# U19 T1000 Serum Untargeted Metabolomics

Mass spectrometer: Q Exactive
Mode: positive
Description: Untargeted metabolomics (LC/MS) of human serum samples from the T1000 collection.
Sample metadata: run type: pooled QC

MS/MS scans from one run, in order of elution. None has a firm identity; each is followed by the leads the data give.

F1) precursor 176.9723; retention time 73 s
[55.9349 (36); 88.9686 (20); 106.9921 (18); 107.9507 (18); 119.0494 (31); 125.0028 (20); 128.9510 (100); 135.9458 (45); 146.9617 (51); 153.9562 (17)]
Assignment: Likely inorganic or metal-containing ion.

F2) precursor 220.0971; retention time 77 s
[58.0656 (6) "C3H8N+"; 90.9767 (15); 119.0494 (7) "C8H7O+"; 148.0760 (4) "C9H10NO+ (C3H4O2 lost)"; 174.0915 (3) "C11H12NO+ (CH2O2 lost)"; 178.0864 (2) "C10H12NO2+ (C2H2O lost)"; 178.1230 (8); 192.1022 (12) "C11H14NO2+ (CO lost)"; 202.0868 (6) "C12H12NO2+ (H2O lost)"; 220.0971 (100) "precursor"]
Assignment: Ion formula C12H14NO3+; adduct and structure open.

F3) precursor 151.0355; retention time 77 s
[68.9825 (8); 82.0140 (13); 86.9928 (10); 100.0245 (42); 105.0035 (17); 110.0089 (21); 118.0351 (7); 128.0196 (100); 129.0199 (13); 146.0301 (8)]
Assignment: Reads as magnesium adduct ion (MgC5H7N2O2+).

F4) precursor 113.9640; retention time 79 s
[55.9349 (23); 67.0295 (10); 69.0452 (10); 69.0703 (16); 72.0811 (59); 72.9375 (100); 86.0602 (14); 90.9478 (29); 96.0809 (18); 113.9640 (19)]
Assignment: Reads as iron adduct ion (FeC2H4NO+). A better scan would help confirm this.

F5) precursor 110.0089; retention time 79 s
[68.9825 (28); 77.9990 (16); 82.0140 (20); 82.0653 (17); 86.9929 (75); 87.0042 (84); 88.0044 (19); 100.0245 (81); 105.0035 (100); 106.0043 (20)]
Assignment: Reads as magnesium adduct ion (MgC3H4NO2+).

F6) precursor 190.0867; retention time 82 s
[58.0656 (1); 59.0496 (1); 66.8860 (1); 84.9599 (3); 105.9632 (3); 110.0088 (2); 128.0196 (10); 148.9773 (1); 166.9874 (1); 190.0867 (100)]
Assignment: Best ion formula, uncertain: C11H12NO2+.

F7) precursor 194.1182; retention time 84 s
[58.0656 (14) "C3H8N+"; 89.0599 (13); 130.0173 (6); 135.0443 (44) "C8H7O2+ (C3H9N lost)"; 136.0479 (8); 149.9620 (8); 172.9781 (6); 176.9721 (4); 178.0863 (6) "C10H12NO2+ (CH4 lost)"; 194.1182 (100) "precursor"]
Assignment: Best ion formula, uncertain: C11H16NO2+.
Structure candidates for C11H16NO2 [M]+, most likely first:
- (3-carboxyphenyl)methyl-trimethylazanium, C[N+](C)(C)Cc1cccc(C(=O)O)c1 (39%)
- (4-carboxyphenyl)methyl-trimethylazanium, C[N+](C)(C)Cc1ccc(C(=O)O)cc1 (5%)
- none of these (56%)

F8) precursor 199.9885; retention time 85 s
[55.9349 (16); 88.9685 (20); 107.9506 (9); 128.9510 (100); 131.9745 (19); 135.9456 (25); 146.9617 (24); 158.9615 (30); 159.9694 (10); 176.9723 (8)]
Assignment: Likely inorganic or metal-containing ion.
